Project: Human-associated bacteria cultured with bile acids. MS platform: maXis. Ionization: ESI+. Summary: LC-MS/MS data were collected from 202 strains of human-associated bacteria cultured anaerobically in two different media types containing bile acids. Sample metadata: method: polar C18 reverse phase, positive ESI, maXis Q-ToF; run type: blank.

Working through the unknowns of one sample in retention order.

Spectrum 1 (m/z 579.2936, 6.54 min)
Very strong | 301.1410 [C16H22NaO4+]
Medium | 128.9520 184.8898 200.9579 302.1462 304.7938 310.8902 329.1708 [C18H26NaO4+] 331.2177 414.3113 521.0408 576.4167
Weak | 83.0842 161.0543 388.8443 446.1198 450.9882 512.9918
-> Ion formula probably C32H44NaO8+.

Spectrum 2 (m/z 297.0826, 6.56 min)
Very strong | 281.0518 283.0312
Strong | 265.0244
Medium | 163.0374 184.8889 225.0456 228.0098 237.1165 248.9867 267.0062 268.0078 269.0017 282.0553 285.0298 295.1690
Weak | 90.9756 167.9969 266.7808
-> Reads as siloxane background ion. This scan alone may not settle the call.

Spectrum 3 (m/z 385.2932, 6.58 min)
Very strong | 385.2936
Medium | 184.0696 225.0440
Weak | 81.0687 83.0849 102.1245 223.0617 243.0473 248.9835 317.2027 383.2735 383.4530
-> Reads as siloxane background ion. This scan alone may not settle the call.

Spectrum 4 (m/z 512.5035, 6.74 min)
Very strong | 256.2632 [C16H34NO+] 283.2628 [C18H35O2+]
Strong | 512.5039 [C32H66NO3+ (precursor)]
Medium | 228.2278 255.2336 257.2677 274.2716 284.2627 311.2946 [C20H39O2+]
Weak | 85.0987 88.0762 [C4H10NO+] 93.0705 95.0888 102.0920 128.9538 242.8509 272.2618 280.2512
-> Composition C32H66NO3+; not identified further. This scan alone may not settle the call.

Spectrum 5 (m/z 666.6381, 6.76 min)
Very strong | 264.2676 [C18H34N+]
Strong | 252.2674 [C17H34N+] 265.2716
Medium | 90.9771 253.2733 282.2782 [C18H36NO+] 630.6152 [C42H80NO2+ (2 H2O lost)] 663.4625
Weak | 226.9552 278.2918 283.2851 363.8185 379.3678 416.1349 618.6048 631.6237 664.4702 664.6708
-> C42H84NO4+; most likely C42H83NO4 as [M+H]+. No structure assigned. This scan alone may not settle the call.

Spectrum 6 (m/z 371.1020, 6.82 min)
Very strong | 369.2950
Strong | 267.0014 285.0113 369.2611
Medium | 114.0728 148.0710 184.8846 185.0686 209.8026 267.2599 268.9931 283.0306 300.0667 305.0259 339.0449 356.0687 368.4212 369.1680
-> Reads as siloxane background ion. This scan alone may not settle the call.

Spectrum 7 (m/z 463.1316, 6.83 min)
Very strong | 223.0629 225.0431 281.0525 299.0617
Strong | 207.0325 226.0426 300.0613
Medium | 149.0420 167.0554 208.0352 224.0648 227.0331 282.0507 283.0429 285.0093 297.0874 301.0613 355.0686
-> No formula scored well. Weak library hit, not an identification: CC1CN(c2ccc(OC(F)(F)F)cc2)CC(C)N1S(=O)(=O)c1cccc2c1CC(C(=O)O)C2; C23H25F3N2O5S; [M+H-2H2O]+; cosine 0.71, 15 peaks.

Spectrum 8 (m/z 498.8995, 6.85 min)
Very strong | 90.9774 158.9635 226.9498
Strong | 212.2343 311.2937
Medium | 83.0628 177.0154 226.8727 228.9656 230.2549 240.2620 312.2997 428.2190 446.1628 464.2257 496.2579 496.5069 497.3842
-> Reads as inorganic or metal-containing ion. This scan alone may not settle the call.

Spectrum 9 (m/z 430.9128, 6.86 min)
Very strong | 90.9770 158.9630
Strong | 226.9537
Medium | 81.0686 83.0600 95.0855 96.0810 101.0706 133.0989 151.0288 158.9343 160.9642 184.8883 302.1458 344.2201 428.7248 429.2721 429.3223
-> Reads as inorganic or metal-containing ion.

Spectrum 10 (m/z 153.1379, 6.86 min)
Very strong | 153.1390 [C9H17N2+ (precursor)]
Medium | 96.0809 [C6H10N+ (C3H7N lost)] 98.0841 111.0905 125.1071 [C7H13N2+ (C2H4 lost)]
Weak | 84.0686 95.0579 97.0395 97.0831 109.0749 112.1028 123.0929 124.1084 126.1036 140.0310
-> Composition C9H17N2+; not identified further. Likely class: Azepanes. This scan alone may not settle the call.

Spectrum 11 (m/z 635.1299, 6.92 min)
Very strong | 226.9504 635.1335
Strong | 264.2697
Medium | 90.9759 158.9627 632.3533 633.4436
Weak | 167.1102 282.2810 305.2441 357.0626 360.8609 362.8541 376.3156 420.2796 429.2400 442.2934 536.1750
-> Reads as inorganic or metal-containing ion. This scan alone may not settle the call.

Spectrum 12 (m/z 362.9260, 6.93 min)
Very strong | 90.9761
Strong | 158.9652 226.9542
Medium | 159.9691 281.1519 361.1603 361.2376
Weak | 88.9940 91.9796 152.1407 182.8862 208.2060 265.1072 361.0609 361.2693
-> Reads as inorganic or metal-containing ion.

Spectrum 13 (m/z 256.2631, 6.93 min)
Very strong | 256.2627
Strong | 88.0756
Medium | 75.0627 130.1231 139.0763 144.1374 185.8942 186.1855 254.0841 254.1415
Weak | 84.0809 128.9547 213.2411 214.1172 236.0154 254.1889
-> C16H34NO+; most likely C16H33NO as [M+H]+. No structure assigned.

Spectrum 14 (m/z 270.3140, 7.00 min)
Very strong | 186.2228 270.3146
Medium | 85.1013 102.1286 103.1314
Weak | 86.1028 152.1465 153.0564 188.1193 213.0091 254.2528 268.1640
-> Composition C18H40N+; not identified further. This scan alone may not settle the call.

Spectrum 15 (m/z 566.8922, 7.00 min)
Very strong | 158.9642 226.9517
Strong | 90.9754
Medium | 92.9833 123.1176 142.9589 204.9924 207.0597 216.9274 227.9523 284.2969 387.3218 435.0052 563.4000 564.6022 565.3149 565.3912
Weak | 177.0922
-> Probably not a sample metabolite as such: salt cluster ion, C8O8F12Na5+. This scan alone may not settle the call.

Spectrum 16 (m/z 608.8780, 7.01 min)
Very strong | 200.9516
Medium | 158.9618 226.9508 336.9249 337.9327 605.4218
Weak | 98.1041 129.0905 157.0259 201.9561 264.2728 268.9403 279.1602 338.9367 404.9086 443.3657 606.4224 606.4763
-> Reads as inorganic or metal-containing ion.
